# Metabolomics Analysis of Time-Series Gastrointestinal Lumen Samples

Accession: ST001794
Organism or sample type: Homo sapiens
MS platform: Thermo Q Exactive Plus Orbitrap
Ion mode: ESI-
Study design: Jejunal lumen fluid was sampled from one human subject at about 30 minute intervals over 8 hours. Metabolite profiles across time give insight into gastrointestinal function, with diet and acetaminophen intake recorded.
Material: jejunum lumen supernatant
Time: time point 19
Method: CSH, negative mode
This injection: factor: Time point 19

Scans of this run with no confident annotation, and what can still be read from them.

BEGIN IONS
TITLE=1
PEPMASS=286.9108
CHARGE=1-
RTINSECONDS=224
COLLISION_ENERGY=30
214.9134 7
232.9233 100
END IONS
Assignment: Reads as inorganic or metal-containing ion. Estimated probability 0.65.

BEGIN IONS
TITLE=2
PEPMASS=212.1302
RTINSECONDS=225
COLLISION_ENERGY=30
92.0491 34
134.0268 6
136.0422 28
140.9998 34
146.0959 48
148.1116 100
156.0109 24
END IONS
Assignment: Formula candidates: C11H18NO3- (score 0.68, explains 55%). Top candidate: [M-H]- of C11H19NO3. The spectrum may be mixed.

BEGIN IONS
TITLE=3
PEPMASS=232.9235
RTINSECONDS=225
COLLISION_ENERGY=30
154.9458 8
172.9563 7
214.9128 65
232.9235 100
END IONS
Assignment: Reads as inorganic or metal-containing ion. Estimated probability 0.80.

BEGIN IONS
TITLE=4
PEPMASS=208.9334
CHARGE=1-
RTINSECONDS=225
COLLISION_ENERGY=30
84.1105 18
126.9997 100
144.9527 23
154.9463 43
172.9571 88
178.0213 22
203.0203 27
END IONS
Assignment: Ion formula probably C7H4Cl3O-. A better scan would help confirm this. Much of the strong signal is not assigned to this ion.

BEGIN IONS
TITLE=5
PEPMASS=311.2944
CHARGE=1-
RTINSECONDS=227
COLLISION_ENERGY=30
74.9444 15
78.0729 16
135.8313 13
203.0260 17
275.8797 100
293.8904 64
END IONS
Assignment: The ion is C20H39O2-. A better scan would help confirm this. Much of the strong signal is not assigned to this ion.

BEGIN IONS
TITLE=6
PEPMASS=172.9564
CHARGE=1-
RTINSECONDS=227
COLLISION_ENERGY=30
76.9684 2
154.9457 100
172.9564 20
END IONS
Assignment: Ion formula probably C7H3Cl2O-. Possibly formed in the source. Estimated probability 0.83.

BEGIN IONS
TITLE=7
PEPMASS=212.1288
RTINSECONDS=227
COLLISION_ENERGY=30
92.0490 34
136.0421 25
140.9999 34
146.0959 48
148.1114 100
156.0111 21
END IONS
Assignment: Formula candidates: C11H18NO3- (score 0.41, explains 60%). Precursor loses CH2O2 + H2O to 148.1114. The spectrum may be mixed.

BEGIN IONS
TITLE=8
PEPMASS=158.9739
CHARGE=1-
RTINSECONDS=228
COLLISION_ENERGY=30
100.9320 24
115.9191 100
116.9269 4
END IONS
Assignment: Reads as inorganic or metal-containing ion. Estimated probability 0.80.

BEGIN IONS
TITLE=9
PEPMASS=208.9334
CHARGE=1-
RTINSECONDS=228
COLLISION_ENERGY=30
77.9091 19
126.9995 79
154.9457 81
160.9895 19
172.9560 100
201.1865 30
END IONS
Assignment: Ion formula probably C7H4Cl3O-. A better scan would help confirm this.

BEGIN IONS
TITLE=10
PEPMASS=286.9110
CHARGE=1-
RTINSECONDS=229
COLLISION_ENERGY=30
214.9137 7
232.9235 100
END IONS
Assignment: Reads as metal adduct ion. Estimated probability 0.62.

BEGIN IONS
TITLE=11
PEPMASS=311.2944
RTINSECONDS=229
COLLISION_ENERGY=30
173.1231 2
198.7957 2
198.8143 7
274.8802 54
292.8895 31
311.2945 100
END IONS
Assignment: Ion formula probably C20H39O2-. A better scan would help confirm this.

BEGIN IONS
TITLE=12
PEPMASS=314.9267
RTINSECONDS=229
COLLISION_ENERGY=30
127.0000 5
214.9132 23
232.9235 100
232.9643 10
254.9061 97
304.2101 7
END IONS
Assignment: Reads as inorganic or metal-containing ion. Estimated probability 0.80.

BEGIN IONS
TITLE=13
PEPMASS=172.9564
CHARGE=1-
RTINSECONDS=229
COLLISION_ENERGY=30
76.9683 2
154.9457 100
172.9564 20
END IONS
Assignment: Ion formula probably C7H3Cl2O-. Possibly formed in the source. Estimated probability 0.83.

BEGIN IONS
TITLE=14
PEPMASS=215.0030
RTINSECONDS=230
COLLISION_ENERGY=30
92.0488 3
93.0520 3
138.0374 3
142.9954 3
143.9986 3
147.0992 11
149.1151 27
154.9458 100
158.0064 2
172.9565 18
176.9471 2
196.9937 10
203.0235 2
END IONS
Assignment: Formula candidates: C10H9Cl2O- (score 0.13, explains 40%). The spectrum may be mixed.

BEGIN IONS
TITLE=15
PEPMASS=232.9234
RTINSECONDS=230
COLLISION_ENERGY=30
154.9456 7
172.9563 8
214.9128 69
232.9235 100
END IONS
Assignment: Reads as inorganic or metal-containing ion. Estimated probability 0.80.
